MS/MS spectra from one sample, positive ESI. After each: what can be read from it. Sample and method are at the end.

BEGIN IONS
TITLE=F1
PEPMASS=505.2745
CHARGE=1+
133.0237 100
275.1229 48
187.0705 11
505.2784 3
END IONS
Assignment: Candidate ion formulas, none certain: C25H46O6PS+ (score 0.09, explains 88%). RT 549 s.

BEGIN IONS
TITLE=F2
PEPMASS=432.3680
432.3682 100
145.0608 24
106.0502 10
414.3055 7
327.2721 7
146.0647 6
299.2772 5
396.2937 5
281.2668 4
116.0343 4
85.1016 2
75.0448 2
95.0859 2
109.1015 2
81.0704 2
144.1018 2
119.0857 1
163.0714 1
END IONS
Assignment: Small ions: 145.0608 C5H9N2O3+, 144.1018 C7H14NO2+, 119.0857 C9H11+, 116.0343 C4H6NO3+, 109.1015 C8H13+, 106.0502 C3H8NO3+, 95.0859 C7H11+, 85.1016 C6H13+, 81.0704 C6H9+, 75.0448 C3H7O2+. RT 615 s.

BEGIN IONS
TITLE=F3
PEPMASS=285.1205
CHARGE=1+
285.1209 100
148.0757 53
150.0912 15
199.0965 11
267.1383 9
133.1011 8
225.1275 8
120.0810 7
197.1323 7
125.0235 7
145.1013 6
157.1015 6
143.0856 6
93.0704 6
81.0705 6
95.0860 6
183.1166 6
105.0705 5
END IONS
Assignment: Best ion formula, uncertain: C14H18N2NaO3+. RT 552 s.
Chance of each structure for C14H18N2O3 [M+Na]+: methyl 2-(1-nitrosopiperidin-2-yl)-2-phenylacetate, COC(=O)C(c1ccccc1)C1CCCCN1N=O: 14%; something else: 86%
Peak assignments: 81.0705 = C6H9+; 93.0704 = C7H9+; 95.0860 = C7H11+; 105.0705 = C8H9+; 120.0810 = C8H10N+; 125.0235 = C6H5O3+; 133.1011 = C10H13+; 143.0856 = C11H11+; 145.1013 = C11H13+; 148.0757 = C9H10NO+; 150.0912 = C9H12NO+; 157.1015 = C12H13+; 199.0965 = C11H14NNaO+•; 285.1209 = C14H18N2NaO3+ (precursor)

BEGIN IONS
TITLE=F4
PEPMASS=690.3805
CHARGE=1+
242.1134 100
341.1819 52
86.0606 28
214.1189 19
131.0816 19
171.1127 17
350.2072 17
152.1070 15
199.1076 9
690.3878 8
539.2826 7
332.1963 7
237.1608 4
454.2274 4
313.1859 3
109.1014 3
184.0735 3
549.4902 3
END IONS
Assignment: Small ions: 152.1070 C9H14NO+, 131.0816 C5H11N2O2+, 86.0606 C4H8NO+. RT 579 s.

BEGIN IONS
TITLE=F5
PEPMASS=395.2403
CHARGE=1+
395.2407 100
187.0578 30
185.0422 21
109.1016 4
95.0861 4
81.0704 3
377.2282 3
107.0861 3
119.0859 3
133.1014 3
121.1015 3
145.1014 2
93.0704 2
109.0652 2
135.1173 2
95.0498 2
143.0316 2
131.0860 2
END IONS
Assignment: Ion C20H36NaO6+, likely [M+Na]+ of C20H36O6; structure open. RT 582 s.
Peak assignments: 81.0704 = C6H9+; 93.0704 = C7H9+; 95.0498 = C6H7O+; 95.0861 = C7H11+; 107.0861 = C8H11+; 109.0652 = C7H9O+; 109.1016 = C8H13+; 119.0859 = C9H11+; 121.1015 = C9H13+; 131.0860 = C10H11+; 133.1014 = C10H13+; 135.1173 = C10H15+; 143.0316 = C4H8NaO4+; 145.1014 = C11H13+; 185.0422 = C6H10NaO5+; 187.0578 = C6H12NaO5+; 395.2407 = C20H36NaO6+ (precursor)

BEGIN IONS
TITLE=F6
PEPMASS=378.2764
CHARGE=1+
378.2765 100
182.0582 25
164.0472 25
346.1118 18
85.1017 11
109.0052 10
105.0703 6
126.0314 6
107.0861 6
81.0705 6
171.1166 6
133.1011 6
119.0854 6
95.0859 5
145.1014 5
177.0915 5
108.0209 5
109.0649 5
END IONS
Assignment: Small ions: 171.1166 C13H15+, 145.1014 C11H13+, 133.1011 C10H13+, 119.0854 C9H11+, 109.0649 C7H9O+, 107.0861 C8H11+, 105.0703 C8H9+, 95.0859 C7H11+, 85.1017 C6H13+, 81.0705 C6H9+. RT 585 s.

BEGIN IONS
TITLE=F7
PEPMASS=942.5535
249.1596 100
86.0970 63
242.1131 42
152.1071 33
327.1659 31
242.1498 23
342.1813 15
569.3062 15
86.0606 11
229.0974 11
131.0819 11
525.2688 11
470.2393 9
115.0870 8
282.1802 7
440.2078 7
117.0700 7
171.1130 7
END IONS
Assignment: Small ions: 171.1130 C8H15N2O2+, 152.1071 C9H14NO+, 131.0819 C5H11N2O2+, 117.0700 C9H9+, 115.0870 C5H11N2O+, 86.0970 C5H12N+, 86.0606 C4H8NO+. Often a marker: 86.0970 (leucine or isoleucine immonium); isomers are possible. RT 573 s.

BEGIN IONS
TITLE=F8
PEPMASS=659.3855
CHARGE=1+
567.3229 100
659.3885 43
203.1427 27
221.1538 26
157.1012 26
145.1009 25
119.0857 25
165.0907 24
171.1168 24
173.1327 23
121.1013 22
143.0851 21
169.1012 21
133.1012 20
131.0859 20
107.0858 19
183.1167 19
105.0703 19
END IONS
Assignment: Small ions: 173.1327 C13H17+, 171.1168 C13H15+, 169.1012 C13H13+, 157.1012 C12H13+, 133.1012 C10H13+, 131.0859 C10H11+, 121.1013 C9H13+, 119.0857 C9H11+, 107.0858 C8H11+, 105.0703 C8H9+. RT 609 s.

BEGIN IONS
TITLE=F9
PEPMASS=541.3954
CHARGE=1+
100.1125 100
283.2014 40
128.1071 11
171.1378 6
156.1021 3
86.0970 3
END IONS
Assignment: Small ions: 128.1071 C7H14NO+, 100.1125 C6H14N+. Candidate ion formulas, none certain: C28H53N4O6+ (score 0.36, explains 96%). RT 557 s.

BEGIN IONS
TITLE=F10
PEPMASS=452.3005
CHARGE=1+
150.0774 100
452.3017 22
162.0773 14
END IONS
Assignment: Ion C26H38N5O2+, likely [M]+ of C26H38N5O2; structure open. Likely class: Prenol lipids. RT 577 s.
Peak assignments: 150.0774 = C6H8N5+; 162.0773 = C7H8N5+; 452.3017 = C26H38N5O2+ (precursor)

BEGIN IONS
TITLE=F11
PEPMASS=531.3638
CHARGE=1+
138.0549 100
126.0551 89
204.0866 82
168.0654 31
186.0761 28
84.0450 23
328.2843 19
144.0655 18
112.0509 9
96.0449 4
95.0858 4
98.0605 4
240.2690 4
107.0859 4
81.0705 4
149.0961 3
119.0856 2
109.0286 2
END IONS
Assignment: Likely Deinococcucin C, CCCCCCC=CCCCCCCCCNC(=O)C(O)COC1OC(CO)C(O)C(O)C1NC(C)=O or a close isomer (C27H50N2O8, [M+H]+). Likely class: Organooxygen compounds. RT 603 s.
Chance of each structure for C27H50N2O8 [M+H]+: Deinococcucin C, CCCCCCC=CCCCCCCCCNC(=O)C(O)COC1OC(CO)C(O)C(O)C1NC(C)=O: 71%; something else: 29%
Peak assignments: 84.0450 = C4H6NO+; 96.0449 = C5H6NO+; 126.0551 = C6H8NO2+; 138.0549 = C7H8NO2+; 144.0655 = C6H10NO3+; 168.0654 = C8H10NO3+; 186.0761 = C8H12NO4+; 204.0866 = C8H14NO5+; 328.2843 = C19H38NO3+

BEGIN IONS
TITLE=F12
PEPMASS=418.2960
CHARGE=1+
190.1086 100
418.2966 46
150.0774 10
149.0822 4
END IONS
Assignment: Candidate ion formulas, none certain: C26H36N5+ (score 0.85, explains 100%). Under C26H36N5+: main product ions: 190.1086 C9H12N5+, 150.0774 C6H8N5+. RT 575 s.

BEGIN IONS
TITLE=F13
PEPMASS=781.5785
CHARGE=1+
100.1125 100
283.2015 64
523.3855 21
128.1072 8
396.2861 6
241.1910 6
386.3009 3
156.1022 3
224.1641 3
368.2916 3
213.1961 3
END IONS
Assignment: Small ions: 128.1072 C7H14NO+, 100.1125 C6H14N+. RT 610 s.

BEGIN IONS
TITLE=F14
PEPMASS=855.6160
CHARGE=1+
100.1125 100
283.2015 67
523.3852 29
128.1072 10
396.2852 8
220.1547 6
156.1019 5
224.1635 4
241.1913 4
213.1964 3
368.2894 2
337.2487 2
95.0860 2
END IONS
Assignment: Small ions: 156.1019 C8H14NO2+, 128.1072 C7H14NO+, 100.1125 C6H14N+. RT 599 s.

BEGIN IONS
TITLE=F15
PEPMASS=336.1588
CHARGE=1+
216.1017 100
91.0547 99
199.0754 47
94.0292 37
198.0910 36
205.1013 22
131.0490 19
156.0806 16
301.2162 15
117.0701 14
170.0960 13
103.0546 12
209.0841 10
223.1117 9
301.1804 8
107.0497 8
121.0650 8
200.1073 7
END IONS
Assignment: Best ion formula, uncertain: C21H22NO3+. RT 576 s.
Peak assignments: 91.0547 = C7H7+; 94.0292 = C5H4NO+; 103.0546 = C8H7+; 107.0497 = C7H7O+; 117.0701 = C9H9+; 121.0650 = C8H9O+; 131.0490 = C9H7O+; 156.0806 = C11H10N+; 170.0960 = C12H12N+; 198.0910 = C13H12NO+; 199.0754 = C13H11O2+; 200.1073 = C13H14NO+; 205.1013 = C16H13+; 216.1017 = C13H14NO2+; 223.1117 = C16H15O+

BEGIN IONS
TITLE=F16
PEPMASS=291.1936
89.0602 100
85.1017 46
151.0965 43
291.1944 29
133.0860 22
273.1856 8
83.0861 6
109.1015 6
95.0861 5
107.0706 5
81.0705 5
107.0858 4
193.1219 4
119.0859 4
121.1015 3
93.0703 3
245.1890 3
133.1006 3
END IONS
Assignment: Small ions: 133.0860 C6H13O3+, 109.1015 C8H13+, 95.0861 C7H11+, 89.0602 C4H9O2+, 85.1017 C6H13+, 83.0861 C6H11+. Often a marker: 133.0860 (polyethylene glycol unit), 89.0602 (polyethylene glycol unit); isomers are possible. RT 609 s.

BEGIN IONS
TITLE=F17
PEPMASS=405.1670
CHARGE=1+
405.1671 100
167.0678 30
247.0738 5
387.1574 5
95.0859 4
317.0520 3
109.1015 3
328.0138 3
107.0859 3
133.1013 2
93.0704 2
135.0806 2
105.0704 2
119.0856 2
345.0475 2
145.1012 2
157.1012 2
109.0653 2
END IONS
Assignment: Best ion formula, uncertain: C23H26NaO5+. Another ion of the same compound would help confirm this. RT 591 s.
Peak assignments: 93.0704 = C7H9+; 95.0859 = C7H11+; 105.0704 = C8H9+; 107.0859 = C8H11+; 109.0653 = C7H9O+; 109.1015 = C8H13+; 119.0856 = C9H11+; 133.1013 = C10H13+; 135.0806 = C9H11O+; 145.1012 = C11H13+; 157.1012 = C12H13+; 167.0678 = C7H12NaO3+; 247.0738 = C15H12NaO2+; 387.1574 = C23H24NaO4+ loss of H2O; 405.1671 = C23H26NaO5+ (precursor)

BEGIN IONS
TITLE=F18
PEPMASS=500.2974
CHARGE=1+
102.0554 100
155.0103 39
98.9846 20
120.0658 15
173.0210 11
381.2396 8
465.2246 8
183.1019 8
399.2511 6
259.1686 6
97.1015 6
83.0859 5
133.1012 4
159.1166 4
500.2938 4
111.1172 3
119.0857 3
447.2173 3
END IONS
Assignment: Candidate ion formulas, none certain: C22H47NO9P+ (score 0.62, explains 88%); C27H43NNaO6+ (score 0.12, explains 88%). The first would be C22H46NO9P as [M+H]+. Under C22H47NO9P+: assigned ions: 399.2511 C18H40O7P+, 381.2396 C18H38O6P+, 183.1019 C10H15O3+, 173.0210 C3H10O6P+, 155.0103 C3H8O5P+, 133.1012 C10H13+, 120.0658 C4H10NO3+, 102.0554 C4H8NO2+, 98.9846 H4O4P+, 97.1015 C7H13+, 83.0859 C6H11+. RT 569 s.

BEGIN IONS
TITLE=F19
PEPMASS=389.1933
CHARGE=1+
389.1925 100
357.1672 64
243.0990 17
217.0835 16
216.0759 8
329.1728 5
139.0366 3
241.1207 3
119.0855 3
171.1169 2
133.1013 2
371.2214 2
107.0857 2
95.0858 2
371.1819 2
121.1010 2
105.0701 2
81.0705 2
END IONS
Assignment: Best ion formula, uncertain: C20H30NaO6+. RT 546 s.
Peak assignments: 119.0855 = C9H11+; 139.0366 = C5H8NaO3+; 216.0759 = C11H13NaO3+•; 217.0835 = C11H14NaO3+; 241.1207 = C14H18NaO2+; 243.0990 = C13H16NaO3+; 329.1728 = C18H26NaO4+ loss of C2H4O2; 357.1672 = C19H26NaO5+ loss of CH4O; 389.1925 = C20H30NaO6+ (precursor)

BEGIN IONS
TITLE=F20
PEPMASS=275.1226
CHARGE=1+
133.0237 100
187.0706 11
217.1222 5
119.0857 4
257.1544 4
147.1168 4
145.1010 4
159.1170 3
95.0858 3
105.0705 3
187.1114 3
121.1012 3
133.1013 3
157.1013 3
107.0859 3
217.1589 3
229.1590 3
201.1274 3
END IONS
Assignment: Candidate ion formulas, none certain: C13H24O2PS+ (score 0.11, explains 72%). RT 550 s.

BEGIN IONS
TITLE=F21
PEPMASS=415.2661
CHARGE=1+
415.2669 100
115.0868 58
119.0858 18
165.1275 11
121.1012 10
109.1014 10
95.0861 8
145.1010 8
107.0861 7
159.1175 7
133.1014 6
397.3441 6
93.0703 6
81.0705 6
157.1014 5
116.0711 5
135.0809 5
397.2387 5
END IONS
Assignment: Small ions: 165.1275 C11H17O+, 159.1175 C12H15+, 157.1014 C12H13+, 145.1010 C11H13+, 135.0809 C9H11O+, 133.1014 C10H13+, 121.1012 C9H13+, 119.0858 C9H11+, 116.0711 C5H10NO2+, 115.0868 C5H11N2O+, 109.1014 C8H13+, 107.0861 C8H11+, 95.0861 C7H11+, 93.0703 C7H9+, 81.0705 C6H9+. Candidate ion formulas, none certain: C18H35N6O5+ (score 0.23, explains 88%). RT 604 s.

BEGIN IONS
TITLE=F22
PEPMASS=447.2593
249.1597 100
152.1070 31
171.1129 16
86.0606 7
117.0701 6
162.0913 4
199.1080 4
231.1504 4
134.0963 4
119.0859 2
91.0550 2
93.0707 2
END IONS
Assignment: Small ions: 171.1129 C8H15N2O2+, 152.1070 C9H14NO+, 117.0701 C9H9+, 86.0606 C4H8NO+. Candidate ion formulas, none certain: C23H35N4O5+ (score 0.17, explains 97%). RT 573 s.

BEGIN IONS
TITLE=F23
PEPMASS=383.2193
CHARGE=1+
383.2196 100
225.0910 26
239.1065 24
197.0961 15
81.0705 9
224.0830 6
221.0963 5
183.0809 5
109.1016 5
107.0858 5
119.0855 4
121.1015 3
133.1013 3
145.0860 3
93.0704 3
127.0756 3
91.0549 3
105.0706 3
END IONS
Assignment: Best ion formula, uncertain: C22H32NaO4+. RT 594 s.
Peak assignments: 81.0705 = C6H9+; 91.0549 = C7H7+; 93.0704 = C7H9+; 105.0706 = C8H9+; 107.0858 = C8H11+; 109.1016 = C8H13+; 119.0855 = C9H11+; 121.1015 = C9H13+; 127.0756 = C7H11O2+; 133.1013 = C10H13+; 145.0860 = C7H13O3+; 183.0809 = C13H11O+; 197.0961 = C14H13O+; 383.2196 = C22H32NaO4+ (precursor)

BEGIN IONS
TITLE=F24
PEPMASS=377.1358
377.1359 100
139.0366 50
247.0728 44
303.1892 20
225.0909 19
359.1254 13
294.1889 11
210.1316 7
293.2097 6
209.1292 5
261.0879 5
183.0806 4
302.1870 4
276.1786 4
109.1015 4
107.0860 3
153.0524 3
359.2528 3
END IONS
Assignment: Best ion formula, uncertain: C21H22NaO5+. RT 565 s.
Peak assignments: 107.0860 = C8H11+; 109.1015 = C8H13+; 139.0366 = C5H8NaO3+; 153.0524 = C6H10NaO3+; 183.0806 = C13H11O+; 225.0909 = C15H13O2+; 247.0728 = C15H12NaO2+; 359.1254 = C21H20NaO4+ loss of H2O; 377.1359 = C21H22NaO5+ (precursor)

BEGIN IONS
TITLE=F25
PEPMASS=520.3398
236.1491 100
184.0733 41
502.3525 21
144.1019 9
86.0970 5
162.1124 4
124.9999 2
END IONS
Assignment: Ion C26H51NO7P+, likely [M+H]+ of C26H50NO7P; structure open. RT 597 s.

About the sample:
Source given for the study: environmental samples
MS platform: Q Exactive
Preparation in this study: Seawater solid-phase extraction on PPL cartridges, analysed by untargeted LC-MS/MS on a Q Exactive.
Extract: PPL solid-phase extraction
Material: coastal sea water DOM
Data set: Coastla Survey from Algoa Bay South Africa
